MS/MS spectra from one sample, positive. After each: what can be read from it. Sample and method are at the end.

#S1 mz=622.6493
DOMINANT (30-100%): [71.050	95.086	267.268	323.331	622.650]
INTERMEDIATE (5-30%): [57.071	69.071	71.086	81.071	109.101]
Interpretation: Tentative formulas, best first: C41H84NO2+ (85% of fragment height). If C41H84NO2+: assigned ions: 323.331 C22H43O+, 267.268 C18H35O+, 109.101 C8H13+, 95.086 C7H11+, 81.071 C6H9+, 71.086 C5H11+, 71.050 C4H7O+, 69.071 C5H9+, 57.071 C4H9+. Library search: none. RT = 11.2 min

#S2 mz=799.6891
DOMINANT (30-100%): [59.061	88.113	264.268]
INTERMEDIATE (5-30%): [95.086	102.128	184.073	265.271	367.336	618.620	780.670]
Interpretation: Ion formula probably C47H92NO8+. What was isolated is the M+1 isotope of that ion. RT = 11.3 min

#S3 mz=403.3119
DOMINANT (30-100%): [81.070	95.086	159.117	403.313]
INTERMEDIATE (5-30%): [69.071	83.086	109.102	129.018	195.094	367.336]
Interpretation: Mass differences fit HCl to 367.336. Fragments with one fitting formula: 159.117 C12H15+, 109.102 C8H13+, 95.086 C7H11+, 83.086 C6H11+, 81.070 C6H9+, 69.071 C5H9+. No confident formula. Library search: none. RT = 11.2 min

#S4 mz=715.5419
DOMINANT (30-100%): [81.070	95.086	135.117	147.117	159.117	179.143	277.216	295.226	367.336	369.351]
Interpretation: Fragments with one fitting formula: 159.117 C12H15+, 147.117 C11H15+, 135.117 C10H15+, 95.086 C7H11+, 81.070 C6H9+. No confident formula. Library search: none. RT = 11.2 min

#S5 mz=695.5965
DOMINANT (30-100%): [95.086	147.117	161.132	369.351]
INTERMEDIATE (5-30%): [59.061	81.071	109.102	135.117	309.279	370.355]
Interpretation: Ion formula probably C46H79O4+. RT = 11.1 min.
Fragment ions: 81.071 = C6H9+; 95.086 = C7H11+; 109.102 = C8H13+; 135.117 = C10H15+; 147.117 = C11H15+; 161.132 = C12H17+; 309.279 = C20H37O2+; 369.351 = C27H45+

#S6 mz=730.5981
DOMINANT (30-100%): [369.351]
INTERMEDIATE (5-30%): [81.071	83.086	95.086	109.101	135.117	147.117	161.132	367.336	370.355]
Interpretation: Ion formula probably C45H80NO6+. The call may need more than this one scan. RT = 11.2 min.
Fragment ions: 81.071 = C6H9+; 83.086 = C6H11+; 95.086 = C7H11+; 109.101 = C8H13+; 135.117 = C10H15+; 147.117 = C11H15+; 161.132 = C12H17+; 367.336 = C27H43+; 369.351 = C27H45+

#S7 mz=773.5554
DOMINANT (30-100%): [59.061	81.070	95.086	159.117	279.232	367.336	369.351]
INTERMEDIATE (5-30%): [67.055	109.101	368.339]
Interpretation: Fragments with one fitting formula: 159.117 C12H15+, 109.101 C8H13+, 95.086 C7H11+, 81.070 C6H9+, 67.055 C5H7+, 59.061 C2H7N2+. No confident formula. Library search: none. RT = 11.3 min

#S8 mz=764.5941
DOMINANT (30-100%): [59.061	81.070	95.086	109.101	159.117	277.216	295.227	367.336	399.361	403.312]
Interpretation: Fragments with one fitting formula: 159.117 C12H15+, 109.101 C8H13+, 95.086 C7H11+, 81.070 C6H9+, 59.061 C2H7N2+. No confident formula. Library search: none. RT = 11.2 min

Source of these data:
Source: Homo sapiens
Study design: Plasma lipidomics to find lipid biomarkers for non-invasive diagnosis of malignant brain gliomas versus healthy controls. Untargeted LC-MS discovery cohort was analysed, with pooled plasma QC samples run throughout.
Material: plasma
Extract: chloroform/methanol (2:1)
Dataset: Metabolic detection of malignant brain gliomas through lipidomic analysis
